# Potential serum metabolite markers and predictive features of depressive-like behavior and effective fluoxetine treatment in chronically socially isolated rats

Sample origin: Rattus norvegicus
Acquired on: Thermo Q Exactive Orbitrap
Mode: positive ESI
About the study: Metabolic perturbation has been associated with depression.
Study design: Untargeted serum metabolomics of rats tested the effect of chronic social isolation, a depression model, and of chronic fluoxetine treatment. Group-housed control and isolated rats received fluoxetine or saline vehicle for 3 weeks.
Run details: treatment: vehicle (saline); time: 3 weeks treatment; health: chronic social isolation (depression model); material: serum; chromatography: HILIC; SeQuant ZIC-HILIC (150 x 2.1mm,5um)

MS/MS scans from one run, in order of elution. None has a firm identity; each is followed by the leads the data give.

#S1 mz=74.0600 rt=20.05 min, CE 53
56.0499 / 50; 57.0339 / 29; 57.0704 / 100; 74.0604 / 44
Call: C3H8NO+; most likely C3H7NO as [M+H]+. No structure assigned. The spectrum may be mixed.

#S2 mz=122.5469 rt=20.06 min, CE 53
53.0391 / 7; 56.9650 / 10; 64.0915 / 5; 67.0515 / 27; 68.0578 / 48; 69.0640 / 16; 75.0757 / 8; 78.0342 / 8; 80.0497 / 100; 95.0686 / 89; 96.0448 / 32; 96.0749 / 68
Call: Not annotated.

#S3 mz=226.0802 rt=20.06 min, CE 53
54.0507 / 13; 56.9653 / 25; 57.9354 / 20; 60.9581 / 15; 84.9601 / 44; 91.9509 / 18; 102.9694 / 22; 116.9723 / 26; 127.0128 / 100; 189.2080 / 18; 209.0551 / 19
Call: Ion formula C12H15ClNO+; adduct and structure open. The selected precursor is its M+2 isotope peak.

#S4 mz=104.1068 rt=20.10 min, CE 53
58.0656 / 27 (C3H8N+ (C2H6O lost)); 59.0734 / 3; 60.0812 / 44 (C3H10N+ (C2H4O lost)); 104.1073 / 100 (C5H14NO+ (precursor))
Call: [M]+ of C5H14NO; best candidate, uncertain: Choline, C[N+](C)(C)CCO. Class: Organonitrogen compounds. Estimated probability 0.67.
Candidates for C5H14NO [M]+, with the chance of each: Choline, C[N+](C)(C)CCO (0.67); none of these (0.33)

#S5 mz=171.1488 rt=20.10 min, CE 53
55.0547 / 57 (C4H7+ (C5H12N2O lost)); 67.0397 / 11; 72.0447 / 100 (C3H6NO+ (C6H13N lost)); 83.0855 / 12 (C6H11+ (C3H8N2O lost)); 89.0710 / 27 (C3H9N2O+ (C6H10 lost)); 171.1497 / 37 (C9H19N2O+ (precursor))
Call: [M+H]+ of C9H18N2O; best candidate, uncertain: 3-Cyclohexyl-1,1-dimethylurea, CN(C)C(=O)NC1CCCCC1. Estimated probability 0.52.
Candidates for C9H18N2O [M+H]+, with the chance of each: 3-Cyclohexyl-1,1-dimethylurea, CN(C)C(=O)NC1CCCCC1 (0.52); none of these (0.48)

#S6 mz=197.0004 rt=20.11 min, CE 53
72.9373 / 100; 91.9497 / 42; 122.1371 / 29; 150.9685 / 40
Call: Likely inorganic or metal-containing ion. Estimated probability 0.65.

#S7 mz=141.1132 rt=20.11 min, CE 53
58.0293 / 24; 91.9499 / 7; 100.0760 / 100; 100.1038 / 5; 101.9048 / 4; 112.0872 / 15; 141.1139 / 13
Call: Tentative composition C6H13N4+. This scan alone may not settle the call. Some main peaks are unassigned, so the spectrum may be mixed.

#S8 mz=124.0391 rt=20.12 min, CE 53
76.9265 / 14; 80.0496 / 33 (C5H6N+ (CO2 lost)); 96.0447 / 52 (C5H6NO+ (CO lost)); 124.0399 / 100 (C6H6NO2+ (precursor))
Call: C6H6NO2+; most likely C6H5NO2 as [M+H]+. No structure assigned. Estimated probability 0.77. The spectrum may be mixed.
Candidates for C6H5NO2 [M+H]+, with the chance of each: nicotinic acid, O=C(O)c1cccnc1 (0.48); Isonicotinic acid, O=C(O)c1ccncc1 (0.19); Picolinic acid, O=C(O)c1ccccn1 (0.05); none of these (0.28)
